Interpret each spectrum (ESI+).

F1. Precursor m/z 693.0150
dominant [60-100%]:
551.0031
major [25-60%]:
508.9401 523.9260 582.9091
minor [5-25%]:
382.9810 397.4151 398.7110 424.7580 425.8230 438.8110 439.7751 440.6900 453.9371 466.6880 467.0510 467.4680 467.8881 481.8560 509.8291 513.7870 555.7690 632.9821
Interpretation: Likely inorganic or metal-containing ion. Confidence 0.65. Eluted at 2135 s.

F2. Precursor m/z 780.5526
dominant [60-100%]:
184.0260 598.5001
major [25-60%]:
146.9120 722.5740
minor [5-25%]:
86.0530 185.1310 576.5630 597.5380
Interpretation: Ion formula probably C44H79NO8P+. A better scan would help confirm this. Eluted at 2135 s.

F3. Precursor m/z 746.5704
dominant [60-100%]:
184.0390 [C11H6NO2+]
minor [5-25%]:
286.2130
Interpretation: Ion formula probably C41H81NO8P+. Confidence 0.70. Eluted at 2135 s.

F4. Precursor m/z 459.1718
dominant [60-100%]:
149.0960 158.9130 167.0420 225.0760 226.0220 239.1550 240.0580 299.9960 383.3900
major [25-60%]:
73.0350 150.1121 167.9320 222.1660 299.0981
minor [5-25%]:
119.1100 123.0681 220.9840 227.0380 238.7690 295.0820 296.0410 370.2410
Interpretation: Unknown. Eluted at 2136 s.

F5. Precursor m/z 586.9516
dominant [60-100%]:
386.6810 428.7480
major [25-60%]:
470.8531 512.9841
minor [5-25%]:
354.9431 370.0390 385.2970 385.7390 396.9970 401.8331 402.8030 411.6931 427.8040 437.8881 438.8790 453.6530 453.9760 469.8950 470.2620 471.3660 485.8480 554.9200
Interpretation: Likely inorganic or metal-containing ion. Confidence 0.65. Eluted at 2136 s.

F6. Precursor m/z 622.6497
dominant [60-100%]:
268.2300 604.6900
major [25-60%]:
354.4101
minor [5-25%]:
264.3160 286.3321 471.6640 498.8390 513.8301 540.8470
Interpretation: The ion is C41H84NO2+. A better scan would help confirm this. Much of the strong signal is not assigned to this ion. Eluted at 2136 s.

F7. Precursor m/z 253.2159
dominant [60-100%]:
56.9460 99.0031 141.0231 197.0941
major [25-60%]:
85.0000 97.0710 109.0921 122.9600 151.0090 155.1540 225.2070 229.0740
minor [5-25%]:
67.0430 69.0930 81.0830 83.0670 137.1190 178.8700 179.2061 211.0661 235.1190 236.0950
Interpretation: Unassigned. Eluted at 2136 s.

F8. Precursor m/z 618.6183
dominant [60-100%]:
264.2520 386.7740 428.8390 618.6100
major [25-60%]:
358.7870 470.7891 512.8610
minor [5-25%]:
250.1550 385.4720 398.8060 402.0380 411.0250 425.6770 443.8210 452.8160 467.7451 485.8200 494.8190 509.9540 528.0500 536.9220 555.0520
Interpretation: Likely inorganic or metal-containing ion. Confidence 0.65. Eluted at 2136 s.

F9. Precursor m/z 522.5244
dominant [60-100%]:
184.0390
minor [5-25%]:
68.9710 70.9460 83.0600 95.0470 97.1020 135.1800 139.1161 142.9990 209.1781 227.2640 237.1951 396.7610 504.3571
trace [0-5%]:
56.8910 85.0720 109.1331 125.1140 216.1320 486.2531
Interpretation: Ion formula probably C34H68NO2+. Eluted at 2136 s.

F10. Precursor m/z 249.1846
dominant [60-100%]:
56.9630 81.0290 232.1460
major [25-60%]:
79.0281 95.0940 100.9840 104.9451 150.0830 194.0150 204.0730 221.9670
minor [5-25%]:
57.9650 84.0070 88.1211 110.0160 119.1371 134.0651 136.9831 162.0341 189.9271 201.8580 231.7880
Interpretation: Not annotated. Eluted at 2136 s.

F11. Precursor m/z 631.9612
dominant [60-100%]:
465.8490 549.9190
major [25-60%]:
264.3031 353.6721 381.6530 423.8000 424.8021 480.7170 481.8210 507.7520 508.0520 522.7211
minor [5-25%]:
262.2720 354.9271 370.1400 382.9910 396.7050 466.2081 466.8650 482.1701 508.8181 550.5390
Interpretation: Likely inorganic or metal-containing ion. Confidence 0.65. Eluted at 2137 s.

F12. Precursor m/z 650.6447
dominant [60-100%]:
264.2801
minor [5-25%]:
252.2280 282.2780 [C18H36NO+] 632.7451
trace [0-5%]:
551.0250 614.7350
Interpretation: Tentatively the lipid Cer 42:1;O2 (C42H83NO3, [M+H]+). A better scan would help confirm this. Confidence 0.58. Eluted at 2137 s.

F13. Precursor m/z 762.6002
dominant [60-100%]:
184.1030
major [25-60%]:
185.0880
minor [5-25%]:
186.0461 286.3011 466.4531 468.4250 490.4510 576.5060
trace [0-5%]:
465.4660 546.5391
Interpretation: Ion formula probably C42H85NO8P+. Much of the strong signal is not assigned to this ion. Eluted at 2138 s.

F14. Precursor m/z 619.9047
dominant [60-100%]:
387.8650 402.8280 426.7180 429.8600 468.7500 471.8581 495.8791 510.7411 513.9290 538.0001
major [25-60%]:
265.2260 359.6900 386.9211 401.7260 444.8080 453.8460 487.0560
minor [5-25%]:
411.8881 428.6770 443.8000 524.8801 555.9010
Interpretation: Likely inorganic or metal-containing ion. Confidence 0.65. Eluted at 2138 s.

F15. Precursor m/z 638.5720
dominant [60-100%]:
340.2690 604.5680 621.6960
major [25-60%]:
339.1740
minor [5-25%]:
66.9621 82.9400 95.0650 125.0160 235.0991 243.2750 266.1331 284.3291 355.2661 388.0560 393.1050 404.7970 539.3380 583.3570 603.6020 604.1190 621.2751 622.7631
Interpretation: Ion formula probably C39H76NO5+. Much of the strong signal is not assigned to this ion. Eluted at 2138 s.

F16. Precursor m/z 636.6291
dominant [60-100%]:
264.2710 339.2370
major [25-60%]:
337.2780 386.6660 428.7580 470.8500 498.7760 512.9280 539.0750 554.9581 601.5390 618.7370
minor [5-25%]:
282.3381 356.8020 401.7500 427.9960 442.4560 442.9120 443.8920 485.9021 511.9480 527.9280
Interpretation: Ion formula probably C41H82NO3+. Much of the strong signal is not assigned to this ion. Eluted at 2138 s.

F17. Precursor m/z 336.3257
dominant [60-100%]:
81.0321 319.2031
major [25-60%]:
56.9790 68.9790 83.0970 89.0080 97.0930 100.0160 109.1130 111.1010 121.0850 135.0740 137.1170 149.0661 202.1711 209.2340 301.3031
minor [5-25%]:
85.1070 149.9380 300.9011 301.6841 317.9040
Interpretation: Not annotated. Eluted at 2138 s.

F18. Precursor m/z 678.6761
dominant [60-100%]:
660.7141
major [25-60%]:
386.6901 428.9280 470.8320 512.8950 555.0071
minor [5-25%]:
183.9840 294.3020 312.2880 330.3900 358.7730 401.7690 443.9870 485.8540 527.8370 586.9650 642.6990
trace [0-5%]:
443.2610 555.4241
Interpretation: Ion formula probably C44H88NO3+. Much of the strong signal is not assigned to this ion. Eluted at 2139 s.

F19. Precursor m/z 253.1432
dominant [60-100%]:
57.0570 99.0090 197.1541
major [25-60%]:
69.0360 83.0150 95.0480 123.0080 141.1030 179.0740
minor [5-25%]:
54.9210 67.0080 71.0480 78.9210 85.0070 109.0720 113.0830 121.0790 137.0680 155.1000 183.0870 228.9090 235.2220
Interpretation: Not annotated. Eluted at 2139 s.

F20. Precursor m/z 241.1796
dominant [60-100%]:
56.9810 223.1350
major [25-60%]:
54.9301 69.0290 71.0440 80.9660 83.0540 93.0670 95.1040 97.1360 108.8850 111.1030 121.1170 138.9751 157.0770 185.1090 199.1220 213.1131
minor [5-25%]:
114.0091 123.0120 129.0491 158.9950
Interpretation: No annotation. Eluted at 2139 s.

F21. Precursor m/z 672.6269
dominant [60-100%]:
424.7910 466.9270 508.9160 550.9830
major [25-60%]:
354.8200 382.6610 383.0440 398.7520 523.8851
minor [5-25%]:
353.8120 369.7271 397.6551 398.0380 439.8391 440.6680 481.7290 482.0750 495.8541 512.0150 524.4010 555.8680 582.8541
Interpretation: Likely inorganic or metal-containing ion. Confidence 0.65. Eluted at 2140 s.

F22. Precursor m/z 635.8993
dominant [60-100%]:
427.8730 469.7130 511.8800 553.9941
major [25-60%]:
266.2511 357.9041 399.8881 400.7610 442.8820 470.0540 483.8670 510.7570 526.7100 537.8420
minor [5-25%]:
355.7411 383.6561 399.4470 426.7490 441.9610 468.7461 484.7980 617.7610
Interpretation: Likely inorganic or metal-containing ion. Confidence 0.65. Eluted at 2140 s.

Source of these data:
Species: Homo sapiens
MS platform: Orbitrap Eclipse
Sample: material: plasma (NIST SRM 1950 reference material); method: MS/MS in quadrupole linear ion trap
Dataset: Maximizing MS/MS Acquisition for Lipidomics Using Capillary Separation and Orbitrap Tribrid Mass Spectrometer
